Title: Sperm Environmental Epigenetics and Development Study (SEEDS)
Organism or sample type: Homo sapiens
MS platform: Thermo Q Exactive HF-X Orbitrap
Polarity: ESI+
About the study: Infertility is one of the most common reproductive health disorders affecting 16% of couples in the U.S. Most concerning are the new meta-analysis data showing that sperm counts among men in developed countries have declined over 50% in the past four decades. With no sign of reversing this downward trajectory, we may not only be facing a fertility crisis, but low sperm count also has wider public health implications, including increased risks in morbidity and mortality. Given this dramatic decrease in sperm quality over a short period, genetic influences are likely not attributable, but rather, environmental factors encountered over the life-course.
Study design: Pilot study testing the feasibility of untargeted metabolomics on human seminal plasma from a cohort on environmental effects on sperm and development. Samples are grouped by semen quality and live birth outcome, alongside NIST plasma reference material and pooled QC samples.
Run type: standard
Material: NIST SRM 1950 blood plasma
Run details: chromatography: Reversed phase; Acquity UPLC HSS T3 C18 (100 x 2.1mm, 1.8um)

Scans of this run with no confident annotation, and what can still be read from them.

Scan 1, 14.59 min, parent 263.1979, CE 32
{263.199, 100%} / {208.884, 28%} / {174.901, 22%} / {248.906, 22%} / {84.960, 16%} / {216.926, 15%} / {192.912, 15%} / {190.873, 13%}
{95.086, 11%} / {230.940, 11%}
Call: Likely inorganic or metal-containing ion. This scan alone may not settle the call. The spectrum may be mixed.

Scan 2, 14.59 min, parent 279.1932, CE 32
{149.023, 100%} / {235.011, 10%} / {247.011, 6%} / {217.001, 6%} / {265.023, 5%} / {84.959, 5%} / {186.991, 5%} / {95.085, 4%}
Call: Composition C15H28NaO3+; not identified further. This ion alone may not settle the call. The spectrum may be mixed.

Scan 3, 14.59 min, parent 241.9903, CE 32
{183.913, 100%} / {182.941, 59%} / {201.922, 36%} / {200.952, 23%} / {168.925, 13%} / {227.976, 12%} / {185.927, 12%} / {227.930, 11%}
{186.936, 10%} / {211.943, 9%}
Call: Likely inorganic or metal-containing ion.

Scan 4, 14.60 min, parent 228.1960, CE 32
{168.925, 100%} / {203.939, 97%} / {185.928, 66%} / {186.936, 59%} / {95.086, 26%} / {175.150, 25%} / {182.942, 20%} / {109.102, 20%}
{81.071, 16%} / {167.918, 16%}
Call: Tentative composition C13H26NO2+. The call may need more than this one scan. Some main peaks are unassigned, so the spectrum may be mixed. The spectrum may be mixed.

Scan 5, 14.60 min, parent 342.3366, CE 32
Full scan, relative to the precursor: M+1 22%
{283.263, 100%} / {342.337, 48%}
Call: [M]+ of C21H44NO2; a weak lead is hexadecanoylcholine, CCCCCCCCCCCCCCCC(=O)OCC[N+](C)(C)C or something close to it. Class: Organonitrogen compounds.
Chance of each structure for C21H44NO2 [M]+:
  hexadecanoylcholine, CCCCCCCCCCCCCCCC(=O)OCC[N+](C)(C)C 0.41
  not listed 0.59
Assigned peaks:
  342.337: C21H44NO2+ (precursor)
  283.263: C18H35O2+

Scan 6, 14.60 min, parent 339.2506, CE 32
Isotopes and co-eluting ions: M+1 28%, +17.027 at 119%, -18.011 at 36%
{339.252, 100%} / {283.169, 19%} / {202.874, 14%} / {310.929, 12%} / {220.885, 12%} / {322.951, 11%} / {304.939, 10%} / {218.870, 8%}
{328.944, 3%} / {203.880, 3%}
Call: Composition C18H36NaO4+; not identified further. This ion alone may not settle the call.

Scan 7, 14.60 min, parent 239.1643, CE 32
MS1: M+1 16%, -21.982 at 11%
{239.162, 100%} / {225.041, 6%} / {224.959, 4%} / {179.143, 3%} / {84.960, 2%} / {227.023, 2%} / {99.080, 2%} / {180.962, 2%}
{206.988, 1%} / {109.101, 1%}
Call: Precursor loses C2H4O2 to 179.143. Fragments with one fitting formula: 109.101 C8H13+, 99.080 C6H11O+. No formula scored well. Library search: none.

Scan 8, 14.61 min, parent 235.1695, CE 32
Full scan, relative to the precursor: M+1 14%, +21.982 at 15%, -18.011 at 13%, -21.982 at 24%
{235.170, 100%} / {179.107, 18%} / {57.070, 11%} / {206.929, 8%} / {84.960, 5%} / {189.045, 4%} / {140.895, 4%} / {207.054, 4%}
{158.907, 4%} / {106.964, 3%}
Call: Composition C15H23O2+; not identified further.

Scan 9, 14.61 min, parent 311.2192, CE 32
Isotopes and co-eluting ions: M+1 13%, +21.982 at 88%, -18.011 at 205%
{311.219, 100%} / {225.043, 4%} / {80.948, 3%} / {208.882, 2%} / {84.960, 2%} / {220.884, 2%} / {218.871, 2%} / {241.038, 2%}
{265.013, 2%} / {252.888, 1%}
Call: Tentative composition C16H32NaO4+. This scan alone may not settle the call.

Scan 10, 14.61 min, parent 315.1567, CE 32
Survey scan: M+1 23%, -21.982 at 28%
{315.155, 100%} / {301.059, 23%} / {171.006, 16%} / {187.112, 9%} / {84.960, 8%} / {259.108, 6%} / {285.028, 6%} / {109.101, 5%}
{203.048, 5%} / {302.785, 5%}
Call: Fragments with one fitting formula: 109.101 C8H13+. No formula scored well. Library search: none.

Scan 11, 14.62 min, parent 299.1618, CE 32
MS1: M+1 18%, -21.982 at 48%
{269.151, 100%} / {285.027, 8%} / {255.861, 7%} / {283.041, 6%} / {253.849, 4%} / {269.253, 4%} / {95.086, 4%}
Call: [M+H]+ of C12H27O6P; probably Bis(2-butoxyethyl) hydrogen phosphate, CCCCOCCOP(=O)(O)OCCOCCCC or a near isomer. This scan alone may not settle the call.
Chance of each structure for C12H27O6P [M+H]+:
  Bis(2-butoxyethyl) hydrogen phosphate, CCCCOCCOP(=O)(O)OCCOCCCC 0.31
  not listed 0.69
Assigned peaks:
  269.151: C11H26O5P+
  95.086: C7H11+

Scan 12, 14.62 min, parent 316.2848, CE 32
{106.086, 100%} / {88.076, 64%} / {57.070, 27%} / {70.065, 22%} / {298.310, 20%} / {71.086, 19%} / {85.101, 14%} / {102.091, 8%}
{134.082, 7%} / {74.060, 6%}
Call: Ion C18H38NO3+, likely [M+H]+ of C18H37NO3; structure open. The spectrum may be mixed.
Chance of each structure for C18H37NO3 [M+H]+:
  N,N-bis(2-hydroxyethyl)tetradecanamide, CCCCCCCCCCCCCC(=O)N(CCO)CCO 0.25
  not listed 0.75
Assigned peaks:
  134.082: C5H12NO3+
  106.086: C4H12NO2+
  102.091: C5H12NO+
  88.076: C4H10NO+
  85.101: C6H13+
  74.060: C3H8NO+
  71.086: C5H11+
  70.065: C4H8N+
  57.070: C4H9+

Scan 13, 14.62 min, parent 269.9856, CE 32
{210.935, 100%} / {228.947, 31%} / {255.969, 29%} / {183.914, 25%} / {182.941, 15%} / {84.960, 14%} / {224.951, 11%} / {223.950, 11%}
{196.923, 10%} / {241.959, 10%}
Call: Likely inorganic or metal-containing ion.

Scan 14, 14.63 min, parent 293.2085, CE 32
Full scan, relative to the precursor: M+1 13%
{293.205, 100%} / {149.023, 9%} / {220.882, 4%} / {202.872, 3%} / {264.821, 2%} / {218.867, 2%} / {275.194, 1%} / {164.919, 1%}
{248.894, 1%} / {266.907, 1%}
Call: Likely inorganic or metal-containing ion. This scan alone may not settle the call.

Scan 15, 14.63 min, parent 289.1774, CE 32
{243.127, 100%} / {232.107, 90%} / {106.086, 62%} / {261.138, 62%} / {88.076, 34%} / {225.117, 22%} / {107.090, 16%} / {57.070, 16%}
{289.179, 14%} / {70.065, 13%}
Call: Fragments with one fitting formula: 106.086 C4H12NO2+, 88.076 C4H10NO+, 70.065 C4H8N+, 57.070 C4H9+. No formula scored well. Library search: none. The spectrum may be mixed.
